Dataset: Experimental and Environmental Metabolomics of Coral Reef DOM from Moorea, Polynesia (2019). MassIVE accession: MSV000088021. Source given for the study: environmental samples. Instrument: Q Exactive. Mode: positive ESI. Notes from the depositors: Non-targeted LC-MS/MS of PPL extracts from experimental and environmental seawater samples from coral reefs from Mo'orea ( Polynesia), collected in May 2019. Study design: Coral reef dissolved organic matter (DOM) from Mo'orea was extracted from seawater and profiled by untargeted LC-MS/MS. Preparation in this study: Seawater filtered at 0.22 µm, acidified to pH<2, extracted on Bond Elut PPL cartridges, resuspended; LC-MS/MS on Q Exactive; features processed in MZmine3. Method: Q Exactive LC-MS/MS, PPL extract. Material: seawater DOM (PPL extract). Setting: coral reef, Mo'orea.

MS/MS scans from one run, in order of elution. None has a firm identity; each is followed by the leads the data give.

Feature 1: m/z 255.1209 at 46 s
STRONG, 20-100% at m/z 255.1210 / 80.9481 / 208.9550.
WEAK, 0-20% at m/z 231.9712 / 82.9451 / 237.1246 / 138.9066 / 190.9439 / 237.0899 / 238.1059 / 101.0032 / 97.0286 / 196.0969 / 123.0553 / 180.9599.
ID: Tentative composition C11H20NaO5+. This ion alone may not settle the call.

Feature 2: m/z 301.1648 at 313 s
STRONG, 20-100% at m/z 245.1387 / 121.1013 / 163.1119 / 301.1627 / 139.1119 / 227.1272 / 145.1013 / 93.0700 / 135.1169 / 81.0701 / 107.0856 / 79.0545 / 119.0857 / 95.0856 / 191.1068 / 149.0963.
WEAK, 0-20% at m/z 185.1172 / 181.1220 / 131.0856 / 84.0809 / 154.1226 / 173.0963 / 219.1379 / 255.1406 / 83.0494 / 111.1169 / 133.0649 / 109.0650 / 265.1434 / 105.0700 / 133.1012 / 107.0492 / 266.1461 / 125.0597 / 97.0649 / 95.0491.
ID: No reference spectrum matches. Formula: undetermined. Precursor loses 2 H2O to 265.1434, C6H10O5 to 139.1119, C6H12O6 to 121.1013. Small ions: 163.1119 C11H15O+, 154.1226 C9H16NO+, 149.0963 C10H13O+, 139.1119 C9H15O+, 135.1169 C10H15+, 133.1012 C10H13+, 125.0597 C7H9O2+, 121.1013 C9H13+, 119.0857 C9H11+, 111.1169 C8H15+, 109.0650 C7H9O+, 107.0856 C8H11+, 107.0492 C7H7O+, 105.0700 C8H9+, 97.0649 C6H9O+, 95.0856 C7H11+, 95.0491 C6H7O+, 93.0700 C7H9+, 84.0809 C5H10N+, 83.0494 C5H7O+, 81.0701 C6H9+, 79.0545 C6H7+.

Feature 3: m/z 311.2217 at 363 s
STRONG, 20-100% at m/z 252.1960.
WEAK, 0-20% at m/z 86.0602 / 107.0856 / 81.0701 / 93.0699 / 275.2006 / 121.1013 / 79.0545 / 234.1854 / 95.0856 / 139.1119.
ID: Likely formula C18H30O4 ([M+H]+, ion C18H31O4+). Much of the strong signal is not assigned to this ion.

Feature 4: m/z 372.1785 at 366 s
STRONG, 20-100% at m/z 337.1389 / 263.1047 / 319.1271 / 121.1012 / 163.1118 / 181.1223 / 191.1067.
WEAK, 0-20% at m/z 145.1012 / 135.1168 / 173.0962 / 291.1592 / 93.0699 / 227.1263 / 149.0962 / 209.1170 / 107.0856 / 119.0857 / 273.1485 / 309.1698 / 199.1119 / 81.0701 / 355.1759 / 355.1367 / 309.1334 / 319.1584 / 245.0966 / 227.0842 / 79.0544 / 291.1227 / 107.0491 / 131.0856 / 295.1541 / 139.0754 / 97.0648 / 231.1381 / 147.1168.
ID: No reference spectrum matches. Formula: undetermined. Small ions: 163.1118 C11H15O+, 149.0962 C10H13O+, 145.1012 C11H13+, 135.1168 C10H15+, 131.0856 C10H11+, 121.1012 C9H13+, 119.0857 C9H11+, 107.0856 C8H11+, 107.0491 C7H7O+, 93.0699 C7H9+, 81.0701 C6H9+, 79.0544 C6H7+.

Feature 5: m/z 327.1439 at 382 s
STRONG, 20-100% at m/z 145.0495 [C6H9O4+] / 291.1954 / 109.0648 [C7H9O+] / 85.0285 [C4H5O2+].
WEAK, 0-20% at m/z 81.0700 [C6H9+] / 123.0804 [C8H11O+] / 273.1850 / 111.0440 [C6H7O2+] / 199.0964 [C10H15O4+] / 149.0962 [C10H13O+] / 93.0699 [C7H9+] / 127.0389 [C6H7O3+] / 95.0855 [C7H11+] / 99.0441 [C5H7O2+] / 121.1012 [C9H13+] / 159.1169 [C12H15+] / 97.0648 [C6H9O+] / 131.0856 [C10H11+] / 195.1378 [C12H19O2+] / 107.0855 [C8H11+] / 177.1273 [C12H17O+] / 145.1010 [C11H13+] / 99.0805 [C6H11O+] / 119.0855 [C9H11+] / 135.1168 [C10H15+] / 105.0699 [C8H9+] / 79.0544 [C6H7+] / 95.0492 [C6H7O+] / 127.0753 [C7H11O2+] / 219.1381 [C14H19O2+].
ID: Tentative composition C16H23O7+. (p = 0.84)

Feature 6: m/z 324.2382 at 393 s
STRONG, 20-100% at m/z 183.1380 / 289.2014 [C15H29O5+ loss of H2O + NH3] / 139.1118 [C9H15O+] / 121.1012 [C9H13+] / 201.1485 / 89.0598 [C4H9O2+].
WEAK, 0-20% at m/z 93.0699 [C7H9+] / 81.0700 [C6H9+] / 133.0860 [C6H13O3+] / 307.1543 / 97.0648 [C6H9O+] / 151.0965 [C6H15O4+] / 95.0855 [C7H11+] / 289.1446 / 157.1224 [C9H17O2+] / 79.0544 [C6H7+] / 97.1013 [C7H13+] / 99.0441 [C5H7O2+] / 245.1748 [C13H25O4+ loss of C2H9NO2] / 111.1168 [C8H15+].
ID: Likely formula C15H30O6 ([M+NH4]+, ion C15H34NO6+). Likely class: Fatty Acyls. (p = 0.99).
Possible structures for C15H30O6 [M+NH4]+ (probability): 0.07 O=C(CCCCCCCCO)OCCOCCOCCO (in silico); 0.03 O=C(O)CCCCCCCCOCCOCCOCCO (in silico); 0.90 something else

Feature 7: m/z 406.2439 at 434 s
STRONG, 20-100% at m/z 291.1958 [C18H27O3+] / 109.0667 / 273.1852 [C18H25O2+] / 123.0823 / 368.2130 / 129.0565.
WEAK, 0-20% at m/z 147.0671 [C9H9NO+•] / 353.1984 / 149.0963 [C10H13O+] / 111.0459 / 171.1034 / 335.1866 / 99.0459 / 255.1745 [C18H23O+] / 81.0717 / 327.2182 / 245.1905 [C17H25O+] / 237.1461 / 95.0509 / 135.0806 [C9H11O+] / 371.2020 / 95.0873 / 121.1031 / 125.0980 / 107.0873 / 101.0615 / 309.2075 / 131.0874 / 145.1013 [C11H13+] / 389.2003 / 153.0913 [C9H13O2+] / 217.1589 [C15H21O+] / 97.0666 / 317.1762 / 93.0717 / 159.1169 [C12H15+].
ID: Tentative composition C19H36NO8+. This ion alone may not settle the call. (p = 0.60)

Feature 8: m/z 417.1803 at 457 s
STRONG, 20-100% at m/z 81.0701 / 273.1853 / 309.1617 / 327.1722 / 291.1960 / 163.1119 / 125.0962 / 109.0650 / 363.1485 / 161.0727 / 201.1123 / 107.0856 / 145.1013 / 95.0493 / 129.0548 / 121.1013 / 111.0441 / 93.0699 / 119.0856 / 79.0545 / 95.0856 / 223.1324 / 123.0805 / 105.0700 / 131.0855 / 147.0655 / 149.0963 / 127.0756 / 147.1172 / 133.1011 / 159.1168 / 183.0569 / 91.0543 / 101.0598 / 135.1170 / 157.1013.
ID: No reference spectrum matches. Ranked ion formulas (unconfirmed): C21H31NaO5P+ (score 0.09, explains 100%). Precursor loses 3 H2O to 363.1485. Small ions: 163.1119 C11H15O+, 159.1168 C12H15+, 157.1013 C12H13+, 149.0963 C10H13O+, 147.1172 C11H15+, 147.0655 C6H11O4+, 145.1013 C11H13+, 135.1170 C10H15+, 133.1011 C10H13+, 131.0855 C10H11+, 127.0756 C7H11O2+, 125.0962 C8H13O+, 123.0805 C8H11O+, 121.1013 C9H13+, 119.0856 C9H11+, 111.0441 C6H7O2+, 109.0650 C7H9O+, 107.0856 C8H11+, 105.0700 C8H9+, 101.0598 C5H9O2+, 95.0856 C7H11+, 95.0493 C6H7O+, 93.0699 C7H9+, 91.0543 C7H7+, 81.0701 C6H9+, 79.0545 C6H7+.

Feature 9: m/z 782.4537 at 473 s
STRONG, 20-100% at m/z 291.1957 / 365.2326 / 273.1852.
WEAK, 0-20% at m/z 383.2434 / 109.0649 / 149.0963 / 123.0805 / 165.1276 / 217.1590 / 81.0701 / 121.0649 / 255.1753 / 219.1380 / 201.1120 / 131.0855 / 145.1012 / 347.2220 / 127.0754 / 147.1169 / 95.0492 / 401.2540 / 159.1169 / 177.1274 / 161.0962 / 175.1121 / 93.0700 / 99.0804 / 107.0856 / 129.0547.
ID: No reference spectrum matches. Formula: undetermined. Small ions: 165.1276 C11H17O+, 149.0963 C10H13O+, 147.1169 C11H15+, 145.1012 C11H13+, 131.0855 C10H11+, 127.0754 C7H11O2+, 123.0805 C8H11O+, 121.0649 C8H9O+, 109.0649 C7H9O+, 95.0492 C6H7O+, 81.0701 C6H9+.

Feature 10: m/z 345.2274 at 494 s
STRONG, 20-100% at m/z 127.1118 [C8H15O+] / 155.0704 [C8H11O3+] / 173.0810 [C8H13O4+].
WEAK, 0-20% at m/z 125.0962 [C8H13O+] / 109.1013 [C8H13+] / 111.0441 [C6H7O2+] / 217.1072 [C10H17O5+] / 145.1224 [C8H17O2+] / 129.0546 / 101.0598 [C5H9O2+] / 127.0756 [C7H11O2+] / 147.0652 [C6H11O4+] / 83.0493 [C5H7O+] / 81.0700 [C6H9+] / 291.1956 [C18H27O3+ loss of 3 H2O] / 292.1989.
ID: Tentative composition C18H33O6+. (p = 0.84)

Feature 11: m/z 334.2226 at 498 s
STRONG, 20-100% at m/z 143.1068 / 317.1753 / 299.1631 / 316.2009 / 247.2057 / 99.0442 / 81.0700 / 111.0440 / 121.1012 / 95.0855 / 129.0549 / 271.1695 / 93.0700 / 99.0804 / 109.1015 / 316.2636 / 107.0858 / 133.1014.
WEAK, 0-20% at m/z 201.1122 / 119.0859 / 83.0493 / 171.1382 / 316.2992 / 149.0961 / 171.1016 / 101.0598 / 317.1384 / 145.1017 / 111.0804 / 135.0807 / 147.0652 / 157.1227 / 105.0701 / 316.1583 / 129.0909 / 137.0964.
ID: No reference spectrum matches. Formula: undetermined. Small ions: 171.1382 C10H19O2+, 171.1016 C9H15O3+, 157.1227 C9H17O2+, 147.0652 C6H11O4+, 143.1068 C8H15O2+, 133.1014 C10H13+, 129.0909 C7H13O2+, 121.1012 C9H13+, 119.0859 C9H11+, 111.0804 C7H11O+, 111.0440 C6H7O2+, 109.1015 C8H13+, 107.0858 C8H11+, 105.0701 C8H9+, 101.0598 C5H9O2+, 99.0804 C6H11O+, 99.0442 C5H7O2+, 95.0855 C7H11+, 93.0700 C7H9+, 83.0493 C5H7O+, 81.0700 C6H9+.

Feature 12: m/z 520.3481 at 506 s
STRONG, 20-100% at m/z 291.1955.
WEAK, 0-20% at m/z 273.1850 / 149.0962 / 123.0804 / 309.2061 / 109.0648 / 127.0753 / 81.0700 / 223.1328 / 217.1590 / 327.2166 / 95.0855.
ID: Composition C26H50NO9+; not identified further. A better scan would help confirm this. Much of the strong signal is not assigned to this ion.

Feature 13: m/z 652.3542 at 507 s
STRONG, 20-100% at m/z 147.0652 [C6H11O4+] / 201.1122 [C10H17O4+] / 129.0546 / 111.0441 [C6H7O2+] / 219.1228 [C10H19O5+] / 145.0496 [C6H9O4+] / 101.0598 [C5H9O2+].
WEAK, 0-20% at m/z 183.1017 [C10H15O3+] / 217.1073 [C10H17O5+] / 345.1544 [C16H25O8+] / 329.1599 [C16H25O7+] / 199.0965 [C10H15O4+] / 99.0442 [C5H7O2+] / 401.2172 [C20H33O8+] / 327.1431 [C16H23O7+] / 399.2020 [C20H31O8+] / 83.0493 [C5H7O+] / 309.1337 [C16H21O6+].
ID: Likely formula C30H50O14 ([M+NH4]+, ion C30H54NO14+). (p = 0.74)

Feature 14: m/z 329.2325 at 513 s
STRONG, 20-100% at m/z 275.2008 [C18H27O2+ loss of 3 H2O] / 107.0856 [C8H11+] / 93.0280 / 81.0701 [C6H9+] / 111.0441 [C6H7O2+] / 93.0700 [C7H9+] / 121.1012 [C9H13+] / 95.0856 [C7H11+] / 293.2112 [C18H29O3+ loss of 2 H2O] / 201.1121 [C10H17O4+] / 129.0547 / 119.0856 [C9H11+] / 101.0598 [C5H9O2+] / 105.0700 [C8H9+] / 133.1012 [C10H13+] / 109.1012 [C8H13+] / 79.0545 [C6H7+] / 147.0653 [C6H11O4+] / 131.0856 [C10H11+] / 145.1013 [C11H13+] / 139.1118 [C9H15O+] / 111.0805 [C7H11O+].
WEAK, 0-20% at m/z 125.0962 [C8H13O+] / 147.1169 [C11H15+] / 94.0314 / 91.0543 [C7H7+] / 159.1171 [C12H15+] / 83.0857 [C6H11+] / 123.0804 [C8H11O+] / 149.0962 [C10H13O+] / 163.1118 [C11H15O+] / 109.0649 [C7H9O+] / 97.1012 [C7H13+] / 257.1901 [C18H25O+ loss of H8O4] / 183.1017 [C10H15O3+] / 221.1538.
ID: Likely formula C18H32O5 ([M+H]+, ion C18H33O5+). (p = 0.79)

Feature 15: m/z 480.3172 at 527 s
STRONG, 20-100% at m/z 201.1122 [C10H17O4+] / 273.1699 [C14H25O5+] / 129.0547 / 111.0441 [C6H7O2+] / 147.0653 [C6H11O4+] / 183.1017 [C10H15O3+] / 101.0598 [C5H9O2+] / 95.0856 [C7H11+] / 141.0911 [C8H13O2+] / 213.1487 [C12H21O3+].
WEAK, 0-20% at m/z 159.1018 [C8H15O3+] / 158.1177 [C8H16NO2+] / 123.0805 [C8H11O+] / 173.1175 [C9H17O3+] / 341.1966 / 83.0493 [C5H7O+].
ID: Tentative composition C23H46NO9+. (p = 0.57)

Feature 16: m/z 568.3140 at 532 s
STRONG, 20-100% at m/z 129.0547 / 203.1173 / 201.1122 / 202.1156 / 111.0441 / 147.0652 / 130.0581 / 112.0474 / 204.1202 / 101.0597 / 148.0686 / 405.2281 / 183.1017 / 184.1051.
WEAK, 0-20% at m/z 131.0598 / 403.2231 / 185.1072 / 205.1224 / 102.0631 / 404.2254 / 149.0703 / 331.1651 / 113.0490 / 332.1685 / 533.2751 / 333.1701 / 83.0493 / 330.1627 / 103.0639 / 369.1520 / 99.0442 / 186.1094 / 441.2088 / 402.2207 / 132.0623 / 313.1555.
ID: Tentative composition C29H46NO10+. A better scan would help confirm this.
